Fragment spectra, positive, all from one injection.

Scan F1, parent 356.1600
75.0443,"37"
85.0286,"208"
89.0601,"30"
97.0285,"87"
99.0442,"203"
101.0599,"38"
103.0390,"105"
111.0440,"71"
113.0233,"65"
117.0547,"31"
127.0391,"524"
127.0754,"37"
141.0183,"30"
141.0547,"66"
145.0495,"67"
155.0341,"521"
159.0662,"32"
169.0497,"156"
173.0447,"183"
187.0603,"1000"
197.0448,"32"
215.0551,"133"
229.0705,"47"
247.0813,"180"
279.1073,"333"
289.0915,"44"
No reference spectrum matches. Formula: undetermined. Fragments with one fitting formula: 169.0497 C8H9O4+, 155.0341 C7H7O4+, 141.0547 C7H9O3+, 127.0391 C6H7O3+, 113.0233 C5H5O3+, 111.0440 C6H7O2+, 103.0390 C4H7O3+, 99.0442 C5H7O2+, 97.0285 C5H5O2+, 85.0286 C4H5O2+. Eluted at 220 s.

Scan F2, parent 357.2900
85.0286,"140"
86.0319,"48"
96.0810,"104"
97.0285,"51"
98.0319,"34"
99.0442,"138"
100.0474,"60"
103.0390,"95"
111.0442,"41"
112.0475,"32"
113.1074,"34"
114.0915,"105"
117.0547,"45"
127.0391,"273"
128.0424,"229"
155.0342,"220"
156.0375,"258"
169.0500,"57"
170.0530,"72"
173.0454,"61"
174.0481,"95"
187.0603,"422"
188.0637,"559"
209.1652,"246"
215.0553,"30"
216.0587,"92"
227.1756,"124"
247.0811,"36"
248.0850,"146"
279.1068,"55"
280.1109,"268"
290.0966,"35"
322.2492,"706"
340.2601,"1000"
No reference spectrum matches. Formula: undetermined. Fragments with one fitting formula: 155.0342 C7H7O4+, 127.0391 C6H7O3+, 114.0915 C6H12NO+, 103.0390 C4H7O3+, 99.0442 C5H7O2+, 97.0285 C5H5O2+, 96.0810 C6H10N+, 85.0286 C4H5O2+. Eluted at 223 s.

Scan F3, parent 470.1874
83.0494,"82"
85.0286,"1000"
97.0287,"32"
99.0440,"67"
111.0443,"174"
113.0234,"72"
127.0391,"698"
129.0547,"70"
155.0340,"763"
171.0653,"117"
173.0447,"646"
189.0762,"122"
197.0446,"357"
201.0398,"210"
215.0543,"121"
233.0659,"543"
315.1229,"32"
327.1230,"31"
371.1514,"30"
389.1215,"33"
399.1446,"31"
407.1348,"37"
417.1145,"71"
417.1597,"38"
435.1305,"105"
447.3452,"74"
Tentative composition C18H32NO13+. (p = 0.81). Eluted at 228 s.
Peak assignments: 233.0659 = C9H13O7+; 215.0543 = C9H11O6+; 201.0398 = C8H9O6+; 197.0446 = C9H9O5+; 189.0762 = C8H13O5+; 173.0447 = C7H9O5+; 171.0653 = C8H11O4+; 155.0340 = C7H7O4+; 129.0547 = C6H9O3+; 127.0391 = C6H7O3+; 113.0234 = C5H5O3+; 111.0443 = C6H7O2+; 99.0440 = C5H7O2+; 85.0286 = C4H5O2+; 83.0494 = C5H7O+

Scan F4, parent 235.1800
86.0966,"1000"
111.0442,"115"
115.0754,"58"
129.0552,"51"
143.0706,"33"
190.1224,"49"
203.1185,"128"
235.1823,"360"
C14H23N2O+; most likely C14H22N2O as [M+H]+. No structure assigned. This scan alone may not settle the call. (p = 0.85). Eluted at 230 s.
Peak assignments: 235.1823 = precursor; 190.1224 = C12H16NO+; 86.0966 = C5H12N+

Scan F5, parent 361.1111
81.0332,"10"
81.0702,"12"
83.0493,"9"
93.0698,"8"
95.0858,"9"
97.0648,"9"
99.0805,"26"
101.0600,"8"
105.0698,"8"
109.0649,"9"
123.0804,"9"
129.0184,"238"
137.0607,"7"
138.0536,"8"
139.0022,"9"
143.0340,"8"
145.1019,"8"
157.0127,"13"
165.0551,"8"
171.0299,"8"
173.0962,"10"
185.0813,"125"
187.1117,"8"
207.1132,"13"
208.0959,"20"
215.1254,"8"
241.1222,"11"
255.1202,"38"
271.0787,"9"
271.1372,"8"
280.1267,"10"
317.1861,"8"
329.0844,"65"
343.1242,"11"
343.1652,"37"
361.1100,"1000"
C13H22NaO10+; most likely C13H22O10 as [M+Na]+. No structure assigned. Another ion of the same compound would help confirm this. (p = 0.81). Eluted at 231 s.
Peak assignments: 361.1100 = precursor; 329.0844 = C12H18NaO9+; 255.1202 = C11H20NaO5+; 185.0813 = C9H13O4+; 173.0962 = C12H13O+; 157.0127 = C6H5O5+; 129.0184 = C5H5O4+; 99.0805 = C6H11O+; 81.0702 = C6H9+; 81.0332 = C5H5O+

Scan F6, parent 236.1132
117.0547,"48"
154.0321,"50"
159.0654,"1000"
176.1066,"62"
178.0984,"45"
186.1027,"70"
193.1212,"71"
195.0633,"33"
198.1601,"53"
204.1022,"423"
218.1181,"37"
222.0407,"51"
Tentative composition C9H18NO6+. (p = 0.71). Eluted at 232 s.
Structure candidates for C9H14O6 [M+NH4]+, most likely first: 44% triacetin, CC(=O)OCC(COC(C)=O)OC(C)=O; 56% none of these
Peak assignments: 159.0654 = C7H11O4+; 117.0547 = C5H9O3+

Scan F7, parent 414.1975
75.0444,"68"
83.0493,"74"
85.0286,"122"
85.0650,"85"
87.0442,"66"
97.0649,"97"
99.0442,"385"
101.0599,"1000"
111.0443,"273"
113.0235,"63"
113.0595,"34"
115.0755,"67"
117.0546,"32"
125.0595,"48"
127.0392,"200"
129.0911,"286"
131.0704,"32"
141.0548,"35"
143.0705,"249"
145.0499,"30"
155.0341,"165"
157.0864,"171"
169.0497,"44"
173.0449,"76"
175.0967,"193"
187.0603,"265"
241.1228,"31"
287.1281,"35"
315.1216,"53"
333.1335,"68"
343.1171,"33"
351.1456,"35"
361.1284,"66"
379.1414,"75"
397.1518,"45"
C16H32NO11+; most likely C16H28O11 as [M+NH4]+. No structure assigned. (p = 0.86). Eluted at 234 s.
Peak assignments: 187.0603 = C8H11O5+; 175.0967 = C8H15O4+; 173.0449 = C7H9O5+; 169.0497 = C8H9O4+; 157.0864 = C8H13O3+; 155.0341 = C7H7O4+; 143.0705 = C7H11O3+; 129.0911 = C7H13O2+; 127.0392 = C6H7O3+; 125.0595 = C7H9O2+; 115.0755 = C6H11O2+; 113.0235 = C5H5O3+; 111.0443 = C6H7O2+; 101.0599 = C5H9O2+; 99.0442 = C5H7O2+; 97.0649 = C6H9O+; 87.0442 = C4H7O2+; 85.0650 = C5H9O+; 85.0286 = C4H5O2+; 83.0493 = C5H7O+; 75.0444 = C3H7O2+

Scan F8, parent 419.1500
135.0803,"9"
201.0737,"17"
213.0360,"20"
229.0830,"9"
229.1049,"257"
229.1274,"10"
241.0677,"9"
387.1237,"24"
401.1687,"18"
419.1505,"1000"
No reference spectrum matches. Formula: undetermined. Eluted at 234 s.

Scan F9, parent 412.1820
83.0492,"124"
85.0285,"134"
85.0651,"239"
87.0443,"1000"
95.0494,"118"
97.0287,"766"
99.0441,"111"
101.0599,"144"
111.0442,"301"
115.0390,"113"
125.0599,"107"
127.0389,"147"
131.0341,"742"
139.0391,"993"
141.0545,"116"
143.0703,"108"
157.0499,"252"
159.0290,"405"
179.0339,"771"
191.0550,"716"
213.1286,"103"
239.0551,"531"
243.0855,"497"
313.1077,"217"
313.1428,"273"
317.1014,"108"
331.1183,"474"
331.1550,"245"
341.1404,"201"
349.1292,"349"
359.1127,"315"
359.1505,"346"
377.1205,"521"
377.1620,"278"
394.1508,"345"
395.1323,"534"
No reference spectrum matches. Formula: undetermined. Fragments with one fitting formula: 159.0290 C6H7O5+, 157.0499 C7H9O4+, 143.0703 C7H11O3+, 141.0545 C7H9O3+, 139.0391 C7H7O3+, 131.0341 C5H7O4+, 127.0389 C6H7O3+, 125.0599 C7H9O2+, 115.0390 C5H7O3+, 111.0442 C6H7O2+, 101.0599 C5H9O2+, 99.0441 C5H7O2+, 97.0287 C5H5O2+, 95.0494 C6H7O+, 87.0443 C4H7O2+, 85.0651 C5H9O+, 85.0285 C4H5O2+, 83.0492 C5H7O+. Eluted at 236 s.

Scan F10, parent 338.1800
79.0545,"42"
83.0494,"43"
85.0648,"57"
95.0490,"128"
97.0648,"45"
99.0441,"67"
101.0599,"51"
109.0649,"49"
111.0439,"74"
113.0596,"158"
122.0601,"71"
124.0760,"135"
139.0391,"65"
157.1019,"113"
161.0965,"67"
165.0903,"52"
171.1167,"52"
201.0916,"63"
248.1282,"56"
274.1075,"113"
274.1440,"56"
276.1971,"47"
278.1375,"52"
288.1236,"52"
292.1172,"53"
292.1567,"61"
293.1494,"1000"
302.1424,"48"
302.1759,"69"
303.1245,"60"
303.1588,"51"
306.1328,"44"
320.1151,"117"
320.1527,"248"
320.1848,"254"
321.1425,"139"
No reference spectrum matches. Formula: undetermined. Fragments with one fitting formula: 171.1167 C13H15+, 157.1019 C12H13+, 139.0391 C7H7O3+, 124.0760 C7H10NO+, 122.0601 C7H8NO+, 113.0596 C6H9O2+, 111.0439 C6H7O2+, 101.0599 C5H9O2+, 99.0441 C5H7O2+, 95.0490 C6H7O+, 85.0648 C5H9O+. Eluted at 238 s.

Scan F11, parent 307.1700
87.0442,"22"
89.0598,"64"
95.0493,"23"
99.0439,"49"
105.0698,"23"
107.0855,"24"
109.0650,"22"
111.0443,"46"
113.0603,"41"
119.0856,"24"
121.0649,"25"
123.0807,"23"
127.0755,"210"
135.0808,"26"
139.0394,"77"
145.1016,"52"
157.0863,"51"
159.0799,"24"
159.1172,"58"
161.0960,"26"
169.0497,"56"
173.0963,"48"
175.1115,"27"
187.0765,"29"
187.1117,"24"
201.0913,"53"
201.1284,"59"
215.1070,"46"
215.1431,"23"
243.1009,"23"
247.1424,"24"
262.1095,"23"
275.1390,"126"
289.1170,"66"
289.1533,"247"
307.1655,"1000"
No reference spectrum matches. Formula: undetermined. Fragments with one fitting formula: 159.1172 C12H15+, 157.0863 C8H13O3+, 145.1016 C11H13+, 135.0808 C9H11O+, 127.0755 C7H11O2+, 123.0807 C8H11O+, 121.0649 C8H9O+, 119.0856 C9H11+, 113.0603 C6H9O2+, 111.0443 C6H7O2+, 109.0650 C7H9O+, 107.0855 C8H11+, 105.0698 C8H9+, 99.0439 C5H7O2+, 95.0493 C6H7O+, 89.0598 C4H9O2+, 87.0442 C4H7O2+. Commonly read as 89.0598 (polyethylene glycol unit), though other structures fit. Eluted at 241 s.

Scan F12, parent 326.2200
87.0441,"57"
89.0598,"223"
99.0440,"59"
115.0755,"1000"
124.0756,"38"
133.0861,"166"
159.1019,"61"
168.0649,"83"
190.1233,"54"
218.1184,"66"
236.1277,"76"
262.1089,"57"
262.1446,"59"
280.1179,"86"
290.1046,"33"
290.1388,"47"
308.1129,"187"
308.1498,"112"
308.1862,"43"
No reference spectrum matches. Formula: undetermined. Fragments with one fitting formula: 133.0861 C6H13O3+, 115.0755 C6H11O2+, 99.0440 C5H7O2+, 89.0598 C4H9O2+, 87.0441 C4H7O2+. Commonly read as 133.0861 (polyethylene glycol unit), 89.0598 (polyethylene glycol unit), though other structures fit. Eluted at 243 s.

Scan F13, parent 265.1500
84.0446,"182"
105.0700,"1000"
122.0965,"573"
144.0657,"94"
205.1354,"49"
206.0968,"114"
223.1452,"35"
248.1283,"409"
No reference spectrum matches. Formula: undetermined. Fragments with one fitting formula: 144.0657 C6H10NO3+, 122.0965 C8H12N+, 84.0446 C4H6NO+. Commonly read as 84.0446 (glutamate or glutamine fragment), though other structures fit. Eluted at 244 s.

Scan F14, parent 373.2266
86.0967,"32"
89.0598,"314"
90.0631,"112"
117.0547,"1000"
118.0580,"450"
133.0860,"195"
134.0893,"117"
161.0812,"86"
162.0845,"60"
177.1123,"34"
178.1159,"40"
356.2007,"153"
C15H34NO9+; most likely C15H30O9 as [M+NH4]+. No structure assigned. The selected precursor is its M+1 isotope peak. (p = 0.90). Eluted at 245 s.

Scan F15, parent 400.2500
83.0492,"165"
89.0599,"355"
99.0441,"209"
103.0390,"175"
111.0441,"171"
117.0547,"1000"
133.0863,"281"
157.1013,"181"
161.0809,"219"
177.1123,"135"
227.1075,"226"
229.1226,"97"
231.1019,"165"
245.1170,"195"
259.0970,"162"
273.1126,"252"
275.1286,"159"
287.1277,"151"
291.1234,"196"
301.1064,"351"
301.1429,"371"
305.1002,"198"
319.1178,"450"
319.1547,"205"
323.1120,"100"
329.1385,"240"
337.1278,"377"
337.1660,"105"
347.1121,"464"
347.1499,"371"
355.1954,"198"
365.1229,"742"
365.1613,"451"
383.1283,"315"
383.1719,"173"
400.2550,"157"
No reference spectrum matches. Formula: undetermined. Fragments with one fitting formula: 157.1013 C12H13+, 133.0863 C6H13O3+, 117.0547 C5H9O3+, 111.0441 C6H7O2+, 103.0390 C4H7O3+, 99.0441 C5H7O2+, 89.0599 C4H9O2+, 83.0492 C5H7O+. Commonly read as 133.0863 (polyethylene glycol unit), 89.0599 (polyethylene glycol unit), though other structures fit. Eluted at 245 s.

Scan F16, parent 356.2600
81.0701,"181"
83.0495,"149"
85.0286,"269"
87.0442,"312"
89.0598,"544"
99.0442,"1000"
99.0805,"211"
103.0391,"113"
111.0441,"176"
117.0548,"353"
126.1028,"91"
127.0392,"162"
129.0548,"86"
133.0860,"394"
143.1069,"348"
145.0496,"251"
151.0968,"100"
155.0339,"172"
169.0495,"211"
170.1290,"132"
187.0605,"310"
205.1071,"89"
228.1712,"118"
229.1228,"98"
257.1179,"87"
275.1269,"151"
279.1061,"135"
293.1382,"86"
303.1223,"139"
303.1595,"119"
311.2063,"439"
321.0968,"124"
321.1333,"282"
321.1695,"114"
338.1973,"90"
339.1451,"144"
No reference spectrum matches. Formula: undetermined. Fragments with one fitting formula: 151.0968 C6H15O4+, 145.0496 C6H9O4+, 143.1069 C8H15O2+, 133.0860 C6H13O3+, 129.0548 C6H9O3+, 127.0392 C6H7O3+, 126.1028 C6H12N3+, 117.0548 C5H9O3+, 111.0441 C6H7O2+, 103.0391 C4H7O3+, 99.0805 C6H11O+, 99.0442 C5H7O2+, 89.0598 C4H9O2+, 87.0442 C4H7O2+, 85.0286 C4H5O2+, 83.0495 C5H7O+, 81.0701 C6H9+. Commonly read as 133.0860 (polyethylene glycol unit), 89.0598 (polyethylene glycol unit), though other structures fit. Eluted at 249 s.

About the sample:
Source given for the study: environmental samples
Mass spectrometer: Q Exactive
Preparation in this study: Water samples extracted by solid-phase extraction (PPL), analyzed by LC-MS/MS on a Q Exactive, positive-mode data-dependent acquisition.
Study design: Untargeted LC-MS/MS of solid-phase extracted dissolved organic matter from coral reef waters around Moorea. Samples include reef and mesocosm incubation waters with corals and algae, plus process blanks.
Extract: solid-phase extraction (PPL)
Material: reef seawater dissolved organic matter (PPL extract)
Setting: coral reef, Moorea
Dataset: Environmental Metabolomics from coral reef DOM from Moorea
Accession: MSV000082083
